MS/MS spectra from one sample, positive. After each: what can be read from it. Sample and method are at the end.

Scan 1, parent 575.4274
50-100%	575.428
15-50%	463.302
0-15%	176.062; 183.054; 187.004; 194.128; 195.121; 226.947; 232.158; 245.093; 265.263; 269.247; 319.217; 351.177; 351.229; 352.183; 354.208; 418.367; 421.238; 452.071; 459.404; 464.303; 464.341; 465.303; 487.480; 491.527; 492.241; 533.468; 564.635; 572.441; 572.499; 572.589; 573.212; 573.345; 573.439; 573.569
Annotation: Best ion formula, uncertain: C33H60NaO6+. This scan alone may not settle the call. Retention time: 11.7 min.

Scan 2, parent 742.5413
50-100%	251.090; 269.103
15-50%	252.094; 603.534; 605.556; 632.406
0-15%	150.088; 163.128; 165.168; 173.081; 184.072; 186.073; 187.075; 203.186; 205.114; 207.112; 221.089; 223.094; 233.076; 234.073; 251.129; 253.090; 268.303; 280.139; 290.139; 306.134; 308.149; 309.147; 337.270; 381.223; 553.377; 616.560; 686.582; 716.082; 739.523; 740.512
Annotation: Best ion formula, uncertain: C41H77NO8P+. Retention time: 11.2 min.
Annotated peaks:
173.081: C8H13O4+
187.075: C12H11O2+
207.112: C9H20O3P+
223.094: C12H15O4+
233.076: C6H18O7P+
234.073: C5H17NO7P+
251.090: C13H15O5+
251.129: C14H19O4+
290.139: C16H20NO4+
306.134: C16H20NO5+
308.149: C16H22NO5+
337.270: C21H37O3+
603.534: C39H71O4+

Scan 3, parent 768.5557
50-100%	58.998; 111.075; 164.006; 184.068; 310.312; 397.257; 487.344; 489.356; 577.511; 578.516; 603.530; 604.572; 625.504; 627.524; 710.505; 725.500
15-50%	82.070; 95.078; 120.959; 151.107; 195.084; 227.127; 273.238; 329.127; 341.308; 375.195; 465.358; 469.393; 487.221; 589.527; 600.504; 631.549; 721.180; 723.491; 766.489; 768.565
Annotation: Best ion formula, uncertain: C43H79NO8P+. Retention time: 10.7 min.

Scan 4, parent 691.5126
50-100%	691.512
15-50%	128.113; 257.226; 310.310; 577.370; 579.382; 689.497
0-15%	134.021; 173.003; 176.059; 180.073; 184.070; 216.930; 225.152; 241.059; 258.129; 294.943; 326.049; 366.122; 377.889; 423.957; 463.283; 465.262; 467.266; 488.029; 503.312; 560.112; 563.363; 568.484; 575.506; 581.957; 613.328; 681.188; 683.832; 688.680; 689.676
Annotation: Best ion formula, uncertain: C39H72NaO8+. Another ion of the same compound would help confirm this. Retention time: 12.3 min.

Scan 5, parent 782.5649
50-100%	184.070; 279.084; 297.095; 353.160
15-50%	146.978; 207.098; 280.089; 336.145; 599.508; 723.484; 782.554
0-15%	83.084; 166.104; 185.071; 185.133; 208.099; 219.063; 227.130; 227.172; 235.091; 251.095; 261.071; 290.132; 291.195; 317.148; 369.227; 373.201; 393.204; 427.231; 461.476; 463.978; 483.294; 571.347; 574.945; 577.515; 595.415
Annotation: Best ion formula, uncertain: C44H81NO8P+. Retention time: 12.3 min.

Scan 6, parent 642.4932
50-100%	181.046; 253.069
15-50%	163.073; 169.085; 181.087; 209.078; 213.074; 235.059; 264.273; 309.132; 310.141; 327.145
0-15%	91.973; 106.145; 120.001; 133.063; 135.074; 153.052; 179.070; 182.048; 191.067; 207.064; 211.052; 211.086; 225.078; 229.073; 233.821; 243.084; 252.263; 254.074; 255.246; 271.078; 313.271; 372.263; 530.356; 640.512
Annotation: Best ion formula, uncertain: C36H68NO8+. This scan alone may not settle the call. Retention time: 11.1 min.

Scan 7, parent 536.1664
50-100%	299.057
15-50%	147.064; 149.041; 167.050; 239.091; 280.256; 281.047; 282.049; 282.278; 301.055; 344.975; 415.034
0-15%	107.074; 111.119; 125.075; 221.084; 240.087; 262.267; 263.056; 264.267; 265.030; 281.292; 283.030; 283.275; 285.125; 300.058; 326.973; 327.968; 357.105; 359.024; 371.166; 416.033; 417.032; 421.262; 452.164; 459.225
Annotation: Reads as siloxane background ion. This scan alone may not settle the call. Retention time: 11.5 min.

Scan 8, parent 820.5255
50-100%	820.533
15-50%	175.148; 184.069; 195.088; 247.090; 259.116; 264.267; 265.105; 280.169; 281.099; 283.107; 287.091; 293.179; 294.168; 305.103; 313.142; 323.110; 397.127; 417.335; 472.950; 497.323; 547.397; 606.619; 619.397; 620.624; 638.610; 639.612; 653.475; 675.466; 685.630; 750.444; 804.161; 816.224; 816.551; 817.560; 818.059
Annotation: Best ion formula, uncertain: C44H76NaO12+. What was isolated is the M+1 isotope of that ion. Retention time: 10.8 min.

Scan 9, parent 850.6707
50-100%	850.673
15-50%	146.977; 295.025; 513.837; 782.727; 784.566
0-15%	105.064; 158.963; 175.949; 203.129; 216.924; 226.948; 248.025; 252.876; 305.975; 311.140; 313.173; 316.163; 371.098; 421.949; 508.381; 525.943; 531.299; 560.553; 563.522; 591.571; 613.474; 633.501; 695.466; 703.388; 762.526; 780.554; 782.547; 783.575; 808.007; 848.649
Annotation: Best ion formula, uncertain: C48H93NNaO9+. Another ion of the same compound would help confirm this. Retention time: 12.6 min.

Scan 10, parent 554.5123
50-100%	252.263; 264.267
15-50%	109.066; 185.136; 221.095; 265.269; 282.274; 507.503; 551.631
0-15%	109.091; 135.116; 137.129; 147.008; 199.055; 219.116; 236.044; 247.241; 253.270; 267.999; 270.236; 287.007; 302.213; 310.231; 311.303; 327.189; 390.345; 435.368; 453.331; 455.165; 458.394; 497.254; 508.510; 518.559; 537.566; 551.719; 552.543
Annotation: Probably Cer 34:1;O3, C34H67NO4, as [M+H]+. Much of the strong signal is not assigned to this ion. Retention time: 11.8 min.

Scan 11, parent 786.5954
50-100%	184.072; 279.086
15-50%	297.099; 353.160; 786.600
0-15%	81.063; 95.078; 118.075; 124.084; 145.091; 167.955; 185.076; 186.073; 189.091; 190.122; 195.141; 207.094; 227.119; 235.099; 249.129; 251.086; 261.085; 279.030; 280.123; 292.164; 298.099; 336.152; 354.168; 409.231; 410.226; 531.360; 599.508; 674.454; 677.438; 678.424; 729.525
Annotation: Best ion formula, uncertain: C44H85NO8P+. Retention time: 12.3 min.

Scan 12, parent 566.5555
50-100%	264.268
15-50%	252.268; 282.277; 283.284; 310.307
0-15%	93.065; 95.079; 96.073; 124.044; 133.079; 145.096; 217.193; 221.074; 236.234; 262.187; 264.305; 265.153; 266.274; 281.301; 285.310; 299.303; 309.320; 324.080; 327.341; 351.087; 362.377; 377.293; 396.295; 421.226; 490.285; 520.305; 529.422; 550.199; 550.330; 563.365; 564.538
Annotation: A weak lead: Cer 36:1;O2, C36H71NO3, [M+H]+. This scan alone may not settle the call. Retention time: 11.1 min.
Annotated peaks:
217.193: C16H25+
252.268: C17H34N+
264.268: C18H34N+
282.277: C18H36NO+
310.307: C20H40NO+
362.377: C25H48N+

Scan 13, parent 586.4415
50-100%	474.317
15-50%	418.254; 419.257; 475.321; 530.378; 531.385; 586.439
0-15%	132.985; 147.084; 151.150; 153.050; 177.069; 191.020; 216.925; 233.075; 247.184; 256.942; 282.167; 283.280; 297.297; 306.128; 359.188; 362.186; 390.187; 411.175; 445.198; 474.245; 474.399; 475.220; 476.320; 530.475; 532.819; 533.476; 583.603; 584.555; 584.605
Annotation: Best ion formula, uncertain: C38H56N3O2+. This scan alone may not settle the call. Much of the strong signal is not assigned to this ion. Retention time: 11.7 min.

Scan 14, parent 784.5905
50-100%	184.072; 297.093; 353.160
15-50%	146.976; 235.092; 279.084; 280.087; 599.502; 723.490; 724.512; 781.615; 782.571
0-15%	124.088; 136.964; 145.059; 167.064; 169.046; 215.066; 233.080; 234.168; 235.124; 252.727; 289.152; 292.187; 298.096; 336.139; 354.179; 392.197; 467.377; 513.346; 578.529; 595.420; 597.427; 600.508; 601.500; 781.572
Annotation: Best ion formula, uncertain: C44H83NO8P+. This scan alone may not settle the call. Retention time: 12.4 min.

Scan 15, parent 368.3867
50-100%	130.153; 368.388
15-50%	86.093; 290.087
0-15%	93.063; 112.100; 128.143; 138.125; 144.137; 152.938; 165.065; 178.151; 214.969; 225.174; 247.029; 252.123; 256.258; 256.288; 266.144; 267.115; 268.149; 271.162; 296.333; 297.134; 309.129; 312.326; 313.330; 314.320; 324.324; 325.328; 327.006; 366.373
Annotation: Best ion formula, uncertain: C24H50NO+. This scan alone may not settle the call. Much of the strong signal is not assigned to this ion. Retention time: 11.0 min.

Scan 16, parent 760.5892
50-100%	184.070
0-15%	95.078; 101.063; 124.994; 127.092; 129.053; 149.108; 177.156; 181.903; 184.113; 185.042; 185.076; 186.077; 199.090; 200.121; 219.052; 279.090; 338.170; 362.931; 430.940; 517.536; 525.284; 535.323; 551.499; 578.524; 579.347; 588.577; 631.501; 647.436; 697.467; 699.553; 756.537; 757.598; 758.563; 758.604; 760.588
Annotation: The ion is C42H83NO8P+. This scan alone may not settle the call. Retention time: 11.7 min.

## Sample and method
Species named by the depositors: Homo sapiens
MS platform: maXis
Preparation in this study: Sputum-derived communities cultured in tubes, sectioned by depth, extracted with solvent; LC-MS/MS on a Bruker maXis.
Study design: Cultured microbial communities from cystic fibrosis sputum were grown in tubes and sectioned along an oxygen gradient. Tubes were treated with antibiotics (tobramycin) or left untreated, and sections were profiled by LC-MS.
This injection: treatment: tobramycin; material: sputum culture section
Data set: 3D WinCF Tubes
